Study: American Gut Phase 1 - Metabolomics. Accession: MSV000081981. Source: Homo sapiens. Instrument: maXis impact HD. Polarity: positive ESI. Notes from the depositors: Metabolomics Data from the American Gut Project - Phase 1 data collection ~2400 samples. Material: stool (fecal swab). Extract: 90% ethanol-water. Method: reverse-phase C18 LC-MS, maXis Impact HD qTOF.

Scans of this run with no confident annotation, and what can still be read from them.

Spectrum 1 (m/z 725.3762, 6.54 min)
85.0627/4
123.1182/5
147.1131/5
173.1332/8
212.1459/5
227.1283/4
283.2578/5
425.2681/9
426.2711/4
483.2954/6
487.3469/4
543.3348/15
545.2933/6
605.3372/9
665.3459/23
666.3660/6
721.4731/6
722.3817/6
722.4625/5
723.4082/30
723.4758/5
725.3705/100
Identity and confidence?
Best ion formula, uncertain: C35H58NaO14+. A better scan would help confirm this.

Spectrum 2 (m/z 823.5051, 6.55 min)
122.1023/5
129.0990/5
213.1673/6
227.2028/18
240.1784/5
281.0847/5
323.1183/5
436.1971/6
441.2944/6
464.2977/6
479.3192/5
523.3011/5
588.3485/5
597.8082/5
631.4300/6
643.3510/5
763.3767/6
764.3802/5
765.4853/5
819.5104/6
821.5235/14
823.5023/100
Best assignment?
Best ion formula, uncertain: C39H76NaO16+. This ion alone may not settle the call.

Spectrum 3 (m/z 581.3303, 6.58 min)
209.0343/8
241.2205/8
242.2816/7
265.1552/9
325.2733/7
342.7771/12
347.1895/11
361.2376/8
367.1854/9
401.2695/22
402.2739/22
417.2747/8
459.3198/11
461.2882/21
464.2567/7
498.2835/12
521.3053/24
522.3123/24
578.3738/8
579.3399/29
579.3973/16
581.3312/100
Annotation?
Best ion formula, uncertain: C29H50NaO10+. A better scan would help confirm this.

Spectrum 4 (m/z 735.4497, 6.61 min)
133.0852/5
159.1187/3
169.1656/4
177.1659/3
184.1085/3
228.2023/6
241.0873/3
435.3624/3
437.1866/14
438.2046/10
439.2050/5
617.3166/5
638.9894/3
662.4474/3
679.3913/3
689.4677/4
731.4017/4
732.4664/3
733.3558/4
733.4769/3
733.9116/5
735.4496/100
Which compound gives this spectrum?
Best ion formula, uncertain: C35H68NaO14+. This ion alone may not settle the call.

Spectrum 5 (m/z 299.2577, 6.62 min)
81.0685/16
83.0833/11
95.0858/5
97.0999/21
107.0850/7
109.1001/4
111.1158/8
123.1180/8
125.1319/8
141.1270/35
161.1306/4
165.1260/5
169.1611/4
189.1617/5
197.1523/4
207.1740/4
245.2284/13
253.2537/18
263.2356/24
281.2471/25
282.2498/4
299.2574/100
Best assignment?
C18H35O3+; most likely C18H34O3 as [M+H]+. No structure assigned. Estimated probability 0.87.
Structure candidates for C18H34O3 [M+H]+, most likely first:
- 10-Oxooctadecanoic acid, CCCCCCCCC(=O)CCCCCCCCC(=O)O, p=0.26
- FA 18:1+1O, CCCCCCCCC1OC1CCCCCCCC(=O)O, p=0.05
- none of these, p=0.69
Annotated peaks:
- 95.0858 = C7H11+
- 107.0850 = C8H11+
- 109.1001 = C8H13+
- 111.1158 = C8H15+
- 125.1319 = C9H17+
- 141.1270 = C9H17O+
- 197.1523 = C12H21O2+
- 253.2537 = C17H33O+
- 263.2356 = C18H31O+
- 281.2471 = C18H33O2+
- 299.2574 = precursor

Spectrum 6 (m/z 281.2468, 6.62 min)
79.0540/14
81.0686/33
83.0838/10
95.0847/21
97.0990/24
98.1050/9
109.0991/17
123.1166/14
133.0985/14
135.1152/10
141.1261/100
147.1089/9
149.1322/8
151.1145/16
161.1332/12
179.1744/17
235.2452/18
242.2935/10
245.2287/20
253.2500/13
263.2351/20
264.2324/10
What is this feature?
Ion formula C18H33O2+; adduct and structure open. A better scan would help confirm this.

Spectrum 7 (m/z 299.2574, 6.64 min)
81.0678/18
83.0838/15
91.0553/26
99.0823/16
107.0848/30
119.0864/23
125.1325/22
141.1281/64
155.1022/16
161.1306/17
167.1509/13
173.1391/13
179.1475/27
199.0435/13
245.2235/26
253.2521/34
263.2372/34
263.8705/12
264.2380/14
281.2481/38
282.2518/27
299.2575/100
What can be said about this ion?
Ion formula C18H35O3+; adduct and structure open.

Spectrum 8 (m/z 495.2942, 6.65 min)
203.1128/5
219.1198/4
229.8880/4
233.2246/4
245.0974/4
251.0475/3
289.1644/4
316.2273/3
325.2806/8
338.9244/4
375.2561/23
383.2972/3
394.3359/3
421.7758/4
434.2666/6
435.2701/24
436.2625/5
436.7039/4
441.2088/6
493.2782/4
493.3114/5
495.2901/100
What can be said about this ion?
Best ion formula, uncertain: C25H44NaO8+. A better scan would help confirm this.

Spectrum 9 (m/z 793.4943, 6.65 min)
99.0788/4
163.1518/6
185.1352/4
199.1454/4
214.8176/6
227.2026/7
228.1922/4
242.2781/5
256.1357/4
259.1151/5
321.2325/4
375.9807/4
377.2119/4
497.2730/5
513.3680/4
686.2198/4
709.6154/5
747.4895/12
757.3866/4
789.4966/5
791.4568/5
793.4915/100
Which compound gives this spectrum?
Ion formula C38H74NaO15+; adduct and structure open. This ion alone may not settle the call.

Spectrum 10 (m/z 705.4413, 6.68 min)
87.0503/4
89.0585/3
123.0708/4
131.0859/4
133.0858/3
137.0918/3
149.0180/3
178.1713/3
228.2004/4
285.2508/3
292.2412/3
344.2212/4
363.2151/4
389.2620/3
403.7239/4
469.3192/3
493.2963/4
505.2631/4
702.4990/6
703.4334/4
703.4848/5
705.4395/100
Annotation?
Best ion formula, uncertain: C34H66NaO13+. A better scan would help confirm this.

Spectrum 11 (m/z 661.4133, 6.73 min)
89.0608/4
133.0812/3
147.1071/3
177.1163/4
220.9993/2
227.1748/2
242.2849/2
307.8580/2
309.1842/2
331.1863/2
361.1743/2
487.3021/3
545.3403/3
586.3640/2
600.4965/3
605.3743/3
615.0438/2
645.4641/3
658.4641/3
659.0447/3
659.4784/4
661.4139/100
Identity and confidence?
Best ion formula, uncertain: C34H61O12+. A better scan would help confirm this.

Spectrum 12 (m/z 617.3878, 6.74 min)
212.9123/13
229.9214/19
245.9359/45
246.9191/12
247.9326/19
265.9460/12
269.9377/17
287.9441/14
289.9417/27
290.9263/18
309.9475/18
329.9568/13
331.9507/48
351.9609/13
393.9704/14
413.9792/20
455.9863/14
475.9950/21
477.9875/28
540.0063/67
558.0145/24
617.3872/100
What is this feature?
Best ion formula, uncertain: C30H58NaO11+. A better scan would help confirm this. Some main peaks are unassigned, so the spectrum may be mixed.

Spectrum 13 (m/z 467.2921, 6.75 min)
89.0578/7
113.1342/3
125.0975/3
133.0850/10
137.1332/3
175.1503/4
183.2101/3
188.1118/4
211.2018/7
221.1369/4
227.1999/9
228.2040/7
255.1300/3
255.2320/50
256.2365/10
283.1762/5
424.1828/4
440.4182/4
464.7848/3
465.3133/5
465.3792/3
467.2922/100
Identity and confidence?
Best ion formula, uncertain: C28H39N2O4+. A better scan would help confirm this. Estimated probability 0.79.
Annotated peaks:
- 137.1332 = C10H17+
- 183.2101 = C13H27+
- 227.1999 = C14H27O2+
- 255.2320 = C16H31O2+
- 283.1762 = C15H25NO4+•
- 467.2922 = precursor

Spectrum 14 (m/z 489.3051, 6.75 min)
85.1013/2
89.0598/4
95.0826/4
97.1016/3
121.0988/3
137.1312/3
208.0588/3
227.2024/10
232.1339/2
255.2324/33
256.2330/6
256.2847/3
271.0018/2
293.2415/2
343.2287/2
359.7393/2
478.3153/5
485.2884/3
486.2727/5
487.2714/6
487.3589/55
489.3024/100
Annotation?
Best ion formula, uncertain: C25H45O9+. This spectrum alone may not be enough to confirm it.

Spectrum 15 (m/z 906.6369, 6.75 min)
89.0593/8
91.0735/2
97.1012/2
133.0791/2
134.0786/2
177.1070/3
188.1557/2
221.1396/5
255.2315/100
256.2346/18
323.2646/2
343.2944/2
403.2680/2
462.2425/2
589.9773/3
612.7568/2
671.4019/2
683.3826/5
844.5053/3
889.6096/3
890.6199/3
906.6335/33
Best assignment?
Likely CCCCCCCCCCCCCC(=O)OCCOCCOCCOCCOCCOCCOCCOCCOCCOCCOCCOCCOCCOCCOCCO or a close isomer (C44H88O17, [M+NH4]+). Class: Fatty Acyls. Estimated probability 0.74.
Structure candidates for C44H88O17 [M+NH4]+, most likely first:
- CCCCCCCCCCCCCC(=O)OCCOCCOCCOCCOCCOCCOCCOCCOCCOCCOCCOCCOCCOCCOCCO, p=0.74
- none of these, p=0.26
Annotated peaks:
- 89.0593 = C4H9O2+
- 255.2315 = C16H31O2+
- 906.6335 = precursor
